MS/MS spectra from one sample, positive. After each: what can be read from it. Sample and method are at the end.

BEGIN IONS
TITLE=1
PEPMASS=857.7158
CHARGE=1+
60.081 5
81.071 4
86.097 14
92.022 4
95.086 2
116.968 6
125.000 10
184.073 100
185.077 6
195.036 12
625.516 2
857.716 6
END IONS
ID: A weak lead: PC O-42:2, C50H98NO7P, [M+H]+. What was isolated is the M+1 isotope of that ion. RT 17.0 min.

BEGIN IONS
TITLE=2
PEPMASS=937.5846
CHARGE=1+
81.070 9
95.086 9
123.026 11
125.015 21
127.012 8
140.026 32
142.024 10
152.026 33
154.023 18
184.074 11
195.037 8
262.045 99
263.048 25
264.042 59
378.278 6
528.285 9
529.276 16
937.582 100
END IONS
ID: Fragments with one fitting formula: 95.086 C7H11+, 81.070 C6H9+. Formula: undetermined. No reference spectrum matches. RT 17.0 min.

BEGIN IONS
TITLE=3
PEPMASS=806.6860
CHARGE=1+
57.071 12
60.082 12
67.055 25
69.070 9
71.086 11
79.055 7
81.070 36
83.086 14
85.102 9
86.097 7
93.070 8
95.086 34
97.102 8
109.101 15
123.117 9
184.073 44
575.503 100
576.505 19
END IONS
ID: Fragments with one fitting formula: 123.117 C9H15+, 109.101 C8H13+, 97.102 C7H13+, 95.086 C7H11+, 93.070 C7H9+, 86.097 C5H12N+, 85.102 C6H13+, 83.086 C6H11+, 81.070 C6H9+, 79.055 C6H7+, 71.086 C5H11+, 69.070 C5H9+, 67.055 C5H7+. Formula: undetermined. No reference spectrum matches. RT 17.1 min.

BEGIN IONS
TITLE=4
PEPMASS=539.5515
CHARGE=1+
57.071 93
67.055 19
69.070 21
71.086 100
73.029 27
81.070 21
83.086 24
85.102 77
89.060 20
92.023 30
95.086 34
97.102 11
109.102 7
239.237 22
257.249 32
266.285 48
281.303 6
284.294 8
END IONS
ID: Tentative composition C34H71N2O2+. Another ion of the same compound would help confirm this. RT 17.2 min.
Peak assignments: m/z 57.071 C4H9+; m/z 67.055 C5H7+; m/z 69.070 C5H9+; m/z 71.086 C5H11+; m/z 73.029 C3H5O2+; m/z 81.070 C6H9+; m/z 83.086 C6H11+; m/z 85.102 C6H13+; m/z 95.086 C7H11+; m/z 97.102 C7H13+; m/z 109.102 C8H13+; m/z 239.237 C16H31O+; m/z 257.249 C16H33O2+; m/z 266.285 C18H36N+

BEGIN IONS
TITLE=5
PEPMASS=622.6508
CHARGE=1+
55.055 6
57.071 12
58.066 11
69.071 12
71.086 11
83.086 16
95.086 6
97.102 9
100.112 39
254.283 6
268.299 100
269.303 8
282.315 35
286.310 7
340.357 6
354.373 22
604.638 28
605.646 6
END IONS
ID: C41H84NO2+; most likely C41H83NO2 as [M+H]+. No structure assigned. RT 17.2 min.

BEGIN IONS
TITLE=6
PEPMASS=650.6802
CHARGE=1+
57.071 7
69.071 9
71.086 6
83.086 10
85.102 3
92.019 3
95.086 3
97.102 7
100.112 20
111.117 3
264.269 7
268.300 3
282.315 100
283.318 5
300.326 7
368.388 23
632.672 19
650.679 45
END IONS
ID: Tentative composition C43H88NO2+. RT 17.6 min.
Peak assignments: m/z 57.071 C4H9+; m/z 69.071 C5H9+; m/z 71.086 C5H11+; m/z 83.086 C6H11+; m/z 97.102 C7H13+; m/z 100.112 C6H14N+; m/z 264.269 C18H34N+; m/z 282.315 C19H40N+; m/z 632.672 C43H86NO+ loss of H2O; m/z 650.679 precursor
Structure candidates for C43H87NO2 [M+H]+, most likely first: CCCCCCCCCCCCCCCCCCCCCCCC(=O)NC(CC)C(O)CCCCCCCCCCCCCCC (in silico) 0.13; CCCCCCCCCCCCCCCCCCCCCCCC(=O)NC(C)C(O)CCCCCCCCCCCCCCCC (in silico) 0.03; not listed 0.84

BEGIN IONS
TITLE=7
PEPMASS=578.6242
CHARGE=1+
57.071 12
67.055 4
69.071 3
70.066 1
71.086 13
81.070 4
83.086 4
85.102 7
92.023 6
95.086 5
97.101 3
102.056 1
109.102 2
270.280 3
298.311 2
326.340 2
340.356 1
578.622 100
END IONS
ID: Fragments with one fitting formula: 102.056 C4H8NO2+, 97.101 C7H13+, 95.086 C7H11+, 85.102 C6H13+, 83.086 C6H11+, 81.070 C6H9+, 71.086 C5H11+, 70.066 C4H8N+, 67.055 C5H7+. Formula: undetermined. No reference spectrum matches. RT 17.7 min.

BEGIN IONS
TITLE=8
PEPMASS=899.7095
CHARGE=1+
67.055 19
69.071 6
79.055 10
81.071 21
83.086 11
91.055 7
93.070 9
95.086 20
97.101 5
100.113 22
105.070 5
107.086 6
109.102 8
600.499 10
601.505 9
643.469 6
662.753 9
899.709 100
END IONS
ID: Tentative composition C57H96NaO6+. RT 17.9 min.
Peak assignments: m/z 67.055 C5H7+; m/z 69.071 C5H9+; m/z 79.055 C6H7+; m/z 81.071 C6H9+; m/z 83.086 C6H11+; m/z 91.055 C7H7+; m/z 93.070 C7H9+; m/z 95.086 C7H11+; m/z 97.101 C7H13+; m/z 105.070 C8H9+; m/z 107.086 C8H11+; m/z 109.102 C8H13+; m/z 899.709 precursor

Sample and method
Organism or sample type: Homo sapiens
Mass spectrometer: Q-Exactive MS
Study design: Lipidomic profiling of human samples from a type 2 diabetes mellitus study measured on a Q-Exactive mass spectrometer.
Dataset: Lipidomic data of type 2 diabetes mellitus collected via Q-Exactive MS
